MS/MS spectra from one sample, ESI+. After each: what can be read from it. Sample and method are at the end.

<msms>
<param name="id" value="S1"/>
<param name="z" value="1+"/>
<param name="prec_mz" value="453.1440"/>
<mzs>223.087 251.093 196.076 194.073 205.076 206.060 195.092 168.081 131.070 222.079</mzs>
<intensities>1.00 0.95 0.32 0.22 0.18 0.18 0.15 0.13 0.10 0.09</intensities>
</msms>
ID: Fragments: 251.093 C14H11N4O+, 223.087 C14H11N2O+, 196.076 C13H10NO+, 194.073 C11H13ClN+. [M+H]+ of C22H21ClN6O3; a weak lead is CCCCc1nc(Cl)c(C(=O)O)n1Cc1ccc(-c2ccc(O)cc2-c2nn[nH]n2)cc1 or something close to it. Likely class: Benzene and substituted derivatives. Estimated probability 0.52. Eluted at 7.8 min.
Candidates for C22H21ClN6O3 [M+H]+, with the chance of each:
- CCCCc1nc(Cl)c(C(=O)O)n1Cc1ccc(-c2ccccc2-c2nn[nH]n2)c(O)c1 (in silico), p=9%
- CCCCc1nc(Cl)c(C(=O)O)n1Cc1ccc(-c2ccc(O)cc2-c2nn[nH]n2)cc1, p=8%
- CCCCc1nc(Cl)c(C(=O)O)n1Cc1ccc(-c2cc(O)ccc2-c2nn[nH]n2)cc1 (in silico), p=4%
- something else, p=79%

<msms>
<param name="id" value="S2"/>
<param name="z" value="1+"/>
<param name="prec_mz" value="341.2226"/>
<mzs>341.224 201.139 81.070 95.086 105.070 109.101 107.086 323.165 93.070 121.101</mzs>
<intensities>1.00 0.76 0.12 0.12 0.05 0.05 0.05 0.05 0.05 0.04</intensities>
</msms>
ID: Peaks explained: 201.139 C13H17N2+, 105.070 C8H9+, 95.086 C7H11+, 81.070 C6H9+. Tentative composition C21H29N2O2+. Estimated probability 0.60. Eluted at 8.6 min.
Candidates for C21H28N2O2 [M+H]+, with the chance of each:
- CC12CCC(=O)C=C1CCC1C2CCC2(C)C(C(=O)C=[N+]=[N-])CCC12, p=14%
- CC(=O)C1C(=[N+]=[N-])CC2C3CCC4=CC(=O)CCC4(C)C3CCC12C, p=3%
- something else, p=83%

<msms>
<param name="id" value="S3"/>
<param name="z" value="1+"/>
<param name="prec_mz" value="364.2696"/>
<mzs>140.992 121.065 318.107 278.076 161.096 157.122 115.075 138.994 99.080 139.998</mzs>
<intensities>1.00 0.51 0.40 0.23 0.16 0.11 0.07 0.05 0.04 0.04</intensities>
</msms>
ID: Tentative composition C18H38NO6+. The call may need more than this one scan. Much of the strong signal is not assigned to this ion. Eluted at 8.7 min.

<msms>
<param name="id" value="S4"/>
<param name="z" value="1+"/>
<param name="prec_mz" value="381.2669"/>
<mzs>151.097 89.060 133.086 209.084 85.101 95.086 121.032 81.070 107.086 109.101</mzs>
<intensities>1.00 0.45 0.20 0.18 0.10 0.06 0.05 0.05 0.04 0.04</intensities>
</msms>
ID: Formula candidates: C19H41O5S+ (score 0.79, explains 94%). The first would be C19H40O5S as [M+H]+. If C19H41O5S+: fragment formulas: 209.084 C8H17O4S+, 151.097 C6H15O4+. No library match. Eluted at 8.8 min.

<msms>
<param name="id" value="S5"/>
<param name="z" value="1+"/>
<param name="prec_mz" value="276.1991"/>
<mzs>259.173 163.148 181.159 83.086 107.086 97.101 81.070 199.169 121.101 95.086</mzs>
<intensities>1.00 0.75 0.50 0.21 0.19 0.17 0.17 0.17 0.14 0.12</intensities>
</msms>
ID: Mass differences fit NH3 to 259.173. Low-mass fragments fit 97.101 C7H13+, 83.086 C6H11+. Formula candidates: C14H30NO2S+ (score 0.86, explains 96%). The first would be C14H29NO2S as [M+H]+. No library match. Eluted at 9.2 min.

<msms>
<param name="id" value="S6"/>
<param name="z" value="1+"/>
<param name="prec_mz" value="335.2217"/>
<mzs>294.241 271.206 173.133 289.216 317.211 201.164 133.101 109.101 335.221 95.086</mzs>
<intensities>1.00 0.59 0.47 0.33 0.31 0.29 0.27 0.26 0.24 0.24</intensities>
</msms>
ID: Mass differences fit H2O to 317.211, CH2O2 to 289.216, CH2O2 + H2O to 271.206. Main product ions: 289.216 C19H29O2+, 271.206 C19H27O+, 173.133 C13H17+. C20H31O4+; most likely C20H30O4 as [M+H]+. No structure assigned. Estimated probability 0.96. Eluted at 9.4 min.

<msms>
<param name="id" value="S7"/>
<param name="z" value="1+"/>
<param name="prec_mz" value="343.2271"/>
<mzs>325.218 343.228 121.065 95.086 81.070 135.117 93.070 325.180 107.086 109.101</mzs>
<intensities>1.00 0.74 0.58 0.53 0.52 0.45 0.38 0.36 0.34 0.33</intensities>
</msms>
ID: Peaks explained: 135.117 C10H15+, 121.065 C8H9O+, 107.086 C8H11+, 95.086 C7H11+, 93.070 C7H9+, 81.070 C6H9+. Composition C22H31O3+; not identified further. Estimated probability 1.00. Eluted at 9.7 min.
Candidates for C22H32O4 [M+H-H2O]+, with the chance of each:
- Iloprost, CC#CCC(C)C(O)C=CC1C(O)CC2CC(=CCCCC(=O)O)CC21, p=16%
- something else, p=84%

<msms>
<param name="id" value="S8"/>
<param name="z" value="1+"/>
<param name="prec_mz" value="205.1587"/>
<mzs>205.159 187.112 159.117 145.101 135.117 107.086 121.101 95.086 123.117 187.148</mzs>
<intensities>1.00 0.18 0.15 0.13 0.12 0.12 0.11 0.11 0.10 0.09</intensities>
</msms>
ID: Mass differences fit H2O to 187.148, C2H6O to 159.117. Fragments: 159.117 C12H15+, 145.101 C11H13+, 135.117 C10H15+, 121.101 C9H13+, 107.086 C8H11+, 95.086 C7H11+. Composition C14H21O+; not identified further. Estimated probability 1.00. Eluted at 9.8 min.

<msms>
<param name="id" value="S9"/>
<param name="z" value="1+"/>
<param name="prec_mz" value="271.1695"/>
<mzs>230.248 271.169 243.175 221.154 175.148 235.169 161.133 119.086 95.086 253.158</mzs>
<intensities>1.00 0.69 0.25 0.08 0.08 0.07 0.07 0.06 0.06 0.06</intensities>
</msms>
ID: Mass differences fit CO to 243.175. Assigned ions: 243.175 C17H23O+, 221.154 C14H21O2+, 175.148 C13H19+, 161.133 C12H17+, 119.086 C9H11+, 95.086 C7H11+. Composition C18H23O2+; not identified further. Much of the strong signal is not assigned to this ion. Eluted at 9.9 min.

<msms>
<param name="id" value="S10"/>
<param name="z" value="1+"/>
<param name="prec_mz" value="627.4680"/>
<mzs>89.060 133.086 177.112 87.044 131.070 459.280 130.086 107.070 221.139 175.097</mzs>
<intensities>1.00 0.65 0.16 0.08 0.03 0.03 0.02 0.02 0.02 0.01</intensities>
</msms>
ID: Fragment formulas: 177.112 C8H17O4+, 89.060 C4H9O2+. [M+H]+ of C32H66O11; a weak lead is CCCCCCCCCCCCOCCOCCOCCOCCOCCOCCOCCOCCOCCOCCO or something close to it. Likely class: Organooxygen compounds. Estimated probability 0.55. Eluted at 10.5 min.
Candidates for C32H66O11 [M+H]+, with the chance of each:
- CCCCCCCCCCCCOCCOCCOCCOCCOCCOCCOCCOCCOCCOCCO, p=55%
- something else, p=45%

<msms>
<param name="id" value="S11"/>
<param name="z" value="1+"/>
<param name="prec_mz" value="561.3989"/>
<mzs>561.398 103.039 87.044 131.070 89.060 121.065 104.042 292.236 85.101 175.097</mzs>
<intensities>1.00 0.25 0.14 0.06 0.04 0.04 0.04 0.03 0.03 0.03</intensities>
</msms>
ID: Low-mass fragments fit 131.070 C6H11O3+, 121.065 C8H9O+, 103.039 C4H7O3+, 89.060 C4H9O2+, 87.044 C4H7O2+, 85.101 C6H13+. Often a marker: 89.060 (polyethylene glycol unit); isomers are possible. No formula scored well. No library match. Eluted at 10.6 min.

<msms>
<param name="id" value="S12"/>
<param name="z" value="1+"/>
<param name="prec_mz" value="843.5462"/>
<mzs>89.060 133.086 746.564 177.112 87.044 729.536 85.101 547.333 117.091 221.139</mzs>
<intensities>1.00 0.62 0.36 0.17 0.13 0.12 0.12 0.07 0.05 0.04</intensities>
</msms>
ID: Low-mass fragments fit 89.060 C4H9O2+, 87.044 C4H7O2+, 85.101 C6H13+. Often a marker: 89.060 (polyethylene glycol unit); isomers are possible. No formula scored well. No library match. Eluted at 11.6 min.

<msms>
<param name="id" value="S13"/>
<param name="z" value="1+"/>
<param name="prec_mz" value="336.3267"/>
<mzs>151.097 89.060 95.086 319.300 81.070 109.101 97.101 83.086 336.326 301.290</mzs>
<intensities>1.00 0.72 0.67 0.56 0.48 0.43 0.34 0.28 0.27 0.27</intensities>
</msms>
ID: Mass differences fit NH3 to 319.300, H2O + NH3 to 301.290. Peaks explained: 319.300 C22H39O+, 95.086 C7H11+. Tentative composition C22H42NO+. Estimated probability 0.87. Eluted at 11.9 min.

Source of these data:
Source given for the study: environmental samples
Instrument: Q Exactive
Study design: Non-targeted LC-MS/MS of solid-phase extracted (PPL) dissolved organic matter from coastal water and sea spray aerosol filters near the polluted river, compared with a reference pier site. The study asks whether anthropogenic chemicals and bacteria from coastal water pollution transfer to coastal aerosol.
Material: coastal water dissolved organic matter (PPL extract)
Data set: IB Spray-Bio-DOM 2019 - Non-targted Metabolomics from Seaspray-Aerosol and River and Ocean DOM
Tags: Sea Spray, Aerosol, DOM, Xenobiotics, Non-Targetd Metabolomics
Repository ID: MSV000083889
